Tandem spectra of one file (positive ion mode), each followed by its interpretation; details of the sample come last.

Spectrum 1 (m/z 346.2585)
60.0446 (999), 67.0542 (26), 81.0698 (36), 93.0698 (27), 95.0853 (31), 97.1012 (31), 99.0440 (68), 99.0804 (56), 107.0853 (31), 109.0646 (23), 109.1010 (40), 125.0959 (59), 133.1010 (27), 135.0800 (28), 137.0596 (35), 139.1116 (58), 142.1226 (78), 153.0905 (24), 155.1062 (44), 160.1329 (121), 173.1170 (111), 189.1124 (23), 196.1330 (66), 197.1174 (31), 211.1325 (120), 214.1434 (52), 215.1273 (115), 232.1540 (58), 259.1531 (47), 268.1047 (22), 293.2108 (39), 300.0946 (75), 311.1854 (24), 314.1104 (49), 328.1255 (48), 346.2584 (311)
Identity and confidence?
Best ion formula, uncertain: C18H36NO5+. A better scan would help confirm this. Retention time: 4.0 min.

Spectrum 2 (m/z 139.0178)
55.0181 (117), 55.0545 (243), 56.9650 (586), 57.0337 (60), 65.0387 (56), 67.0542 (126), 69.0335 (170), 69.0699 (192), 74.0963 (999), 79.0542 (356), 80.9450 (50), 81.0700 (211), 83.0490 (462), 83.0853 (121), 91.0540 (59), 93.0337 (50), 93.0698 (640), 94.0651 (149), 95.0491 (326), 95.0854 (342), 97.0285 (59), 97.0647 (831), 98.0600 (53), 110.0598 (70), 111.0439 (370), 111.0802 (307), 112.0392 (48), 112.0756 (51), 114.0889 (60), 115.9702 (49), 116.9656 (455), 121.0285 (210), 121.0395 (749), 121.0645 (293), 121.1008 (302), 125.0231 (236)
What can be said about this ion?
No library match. No confident formula. Fragments with one fitting formula: 65.0387 C5H5+, 57.0337 C3H5O+, 55.0545 C4H7+. Retention time: 4.0 min.

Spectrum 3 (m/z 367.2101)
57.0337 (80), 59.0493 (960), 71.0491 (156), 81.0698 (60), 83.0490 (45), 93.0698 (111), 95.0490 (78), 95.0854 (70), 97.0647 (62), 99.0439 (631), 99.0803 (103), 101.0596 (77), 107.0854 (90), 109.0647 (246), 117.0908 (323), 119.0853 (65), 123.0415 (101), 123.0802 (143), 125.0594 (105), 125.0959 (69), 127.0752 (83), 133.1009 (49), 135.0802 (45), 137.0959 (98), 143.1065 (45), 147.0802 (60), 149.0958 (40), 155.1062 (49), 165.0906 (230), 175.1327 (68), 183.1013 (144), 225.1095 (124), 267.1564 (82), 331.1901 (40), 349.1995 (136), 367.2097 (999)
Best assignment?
Best ion formula, uncertain: C18H32NaO6+. A better scan would help confirm this. Retention time: 4.1 min.

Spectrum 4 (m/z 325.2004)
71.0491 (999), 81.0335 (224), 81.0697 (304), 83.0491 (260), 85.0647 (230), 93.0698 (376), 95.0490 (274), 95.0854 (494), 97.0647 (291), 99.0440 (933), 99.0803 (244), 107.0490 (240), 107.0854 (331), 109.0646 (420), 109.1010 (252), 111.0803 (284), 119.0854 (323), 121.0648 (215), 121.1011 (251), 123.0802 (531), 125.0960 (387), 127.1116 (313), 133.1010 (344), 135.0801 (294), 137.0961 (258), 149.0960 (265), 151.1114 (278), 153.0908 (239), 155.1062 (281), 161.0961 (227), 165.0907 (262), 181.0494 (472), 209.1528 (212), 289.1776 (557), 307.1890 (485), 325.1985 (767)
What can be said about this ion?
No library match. No confident formula. Neutral losses: H2O to 307.1890. Fragments with one fitting formula: 123.0802 C8H11O+, 109.0646 C7H9O+, 99.0440 C5H7O2+, 95.0854 C7H11+, 71.0491 C4H7O+. Retention time: 4.2 min.

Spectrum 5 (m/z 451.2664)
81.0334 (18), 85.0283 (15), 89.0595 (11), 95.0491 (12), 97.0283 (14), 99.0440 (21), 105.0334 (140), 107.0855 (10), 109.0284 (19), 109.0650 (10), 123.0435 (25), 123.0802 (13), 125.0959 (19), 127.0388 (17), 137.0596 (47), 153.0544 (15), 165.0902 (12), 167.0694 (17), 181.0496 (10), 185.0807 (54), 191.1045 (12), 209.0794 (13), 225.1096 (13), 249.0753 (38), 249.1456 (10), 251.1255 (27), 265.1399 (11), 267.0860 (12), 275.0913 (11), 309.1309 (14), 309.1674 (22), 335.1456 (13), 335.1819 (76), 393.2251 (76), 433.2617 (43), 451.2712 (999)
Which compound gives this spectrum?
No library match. Ranked ion formulas (unconfirmed): C23H40NaO7+ (score 0.13, explains 85%). Fragments with one fitting formula: 137.0596 C8H9O2+, 125.0959 C8H13O+, 123.0435 C7H7O2+, 109.0284 C6H5O2+, 99.0440 C5H7O2+. Retention time: 4.3 min.

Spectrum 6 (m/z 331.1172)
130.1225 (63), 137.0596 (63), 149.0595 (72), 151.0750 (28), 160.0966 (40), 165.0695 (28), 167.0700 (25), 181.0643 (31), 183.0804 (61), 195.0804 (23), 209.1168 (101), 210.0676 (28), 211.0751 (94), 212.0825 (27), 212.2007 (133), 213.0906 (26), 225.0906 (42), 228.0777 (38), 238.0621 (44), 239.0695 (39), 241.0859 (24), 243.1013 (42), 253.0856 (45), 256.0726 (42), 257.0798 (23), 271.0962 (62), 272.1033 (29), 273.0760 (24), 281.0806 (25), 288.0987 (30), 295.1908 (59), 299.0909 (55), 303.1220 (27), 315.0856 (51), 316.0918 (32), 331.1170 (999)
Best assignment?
Ion C18H19O6+, likely [M+H]+ of C18H18O6; structure open. A better scan would help confirm this. Retention time: 4.3 min.

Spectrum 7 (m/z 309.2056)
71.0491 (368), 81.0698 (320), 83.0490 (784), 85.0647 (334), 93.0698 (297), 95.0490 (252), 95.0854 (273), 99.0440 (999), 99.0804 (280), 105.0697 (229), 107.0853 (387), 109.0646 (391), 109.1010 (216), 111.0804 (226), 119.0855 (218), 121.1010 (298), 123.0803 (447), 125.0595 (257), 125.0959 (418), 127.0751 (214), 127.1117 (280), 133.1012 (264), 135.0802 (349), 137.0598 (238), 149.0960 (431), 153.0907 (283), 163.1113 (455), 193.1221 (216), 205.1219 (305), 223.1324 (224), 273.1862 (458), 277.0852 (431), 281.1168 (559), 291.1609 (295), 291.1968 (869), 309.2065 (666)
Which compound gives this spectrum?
Assigned ions: 163.1113 C11H15O+, 149.0960 C10H13O+, 125.0959 C8H13O+, 123.0803 C8H11O+, 99.0440 C5H7O2+, 83.0490 C5H7O+. Ion C18H29O4+, likely [M+H]+ of C18H28O4; structure open. Retention time: 4.3 min.

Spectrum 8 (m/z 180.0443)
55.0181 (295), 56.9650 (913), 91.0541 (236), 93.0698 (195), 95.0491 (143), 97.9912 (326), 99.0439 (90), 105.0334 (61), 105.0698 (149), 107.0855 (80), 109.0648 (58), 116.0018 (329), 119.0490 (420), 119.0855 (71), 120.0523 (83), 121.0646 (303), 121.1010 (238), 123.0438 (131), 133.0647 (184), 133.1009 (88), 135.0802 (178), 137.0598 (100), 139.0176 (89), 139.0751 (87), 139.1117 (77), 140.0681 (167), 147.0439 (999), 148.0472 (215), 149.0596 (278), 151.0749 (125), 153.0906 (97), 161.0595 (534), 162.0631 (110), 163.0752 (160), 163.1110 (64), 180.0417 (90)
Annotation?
Reads as calcium adduct ion (CaC6H10N3O+). Retention time: 4.4 min.

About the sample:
Source given for the study: built environment
Instrument: Q Exactive
This injection: extract: 50% ethanol; setting: office building; surface location: WomensRestroom_DoorHandle; material: metal surface swab; method: C18 positive ESI Q Exactive Plus
Study: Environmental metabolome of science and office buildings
Tags: built environment
Accession: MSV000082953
